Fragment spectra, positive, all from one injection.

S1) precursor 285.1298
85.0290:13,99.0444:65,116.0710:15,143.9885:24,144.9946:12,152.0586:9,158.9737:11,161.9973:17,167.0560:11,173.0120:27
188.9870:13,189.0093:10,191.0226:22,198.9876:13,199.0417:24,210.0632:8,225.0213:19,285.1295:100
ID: Reads as calcium adduct ion (CaC12H25N2OS+). RT 0.5 min.

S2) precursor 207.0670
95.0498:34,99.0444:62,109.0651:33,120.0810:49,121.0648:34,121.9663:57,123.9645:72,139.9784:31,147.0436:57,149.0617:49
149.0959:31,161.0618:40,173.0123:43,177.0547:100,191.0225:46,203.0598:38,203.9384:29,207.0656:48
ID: Precursor loses CH2O2 to 161.0618. Low-mass fragments fit 121.0648 C8H9O+, 120.0810 C8H10N+, 109.0651 C7H9O+, 99.0444 C5H7O2+, 95.0498 C6H7O+. Commonly read as 120.0810 (phenylalanine immonium), though other structures fit. RT 0.5 min.

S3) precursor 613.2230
81.0340:14 [C5H5O+],93.0713:16,95.0495:18 [C6H7O+],107.0495:20 [C7H7O+],125.0962:15,131.0508:18,137.0597:38 [C8H9O2+],151.0388:34 [C8H7O3+],153.0564:14,161.0618:21
167.0703:83 [C9H11O3+],173.0597:15 [C11H9O2+],181.0493:69 [C9H9O4+],184.0735:29 [C9H12O4+•],191.0701:100 [C11H11O3+],209.0803:15 [C11H13O4+],263.0919:15 [C14H15O5+],387.1431:19 [C21H23O7+]
ID: Ion formula probably C32H37O12+. RT 3.7 min.

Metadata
Listed for the study as a whole: Homo sapiens, environmental samples
Instrument: Orbitrap (Q-Exactive)
Study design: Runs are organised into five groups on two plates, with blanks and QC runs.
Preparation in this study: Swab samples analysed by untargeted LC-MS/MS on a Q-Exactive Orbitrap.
Material: swab
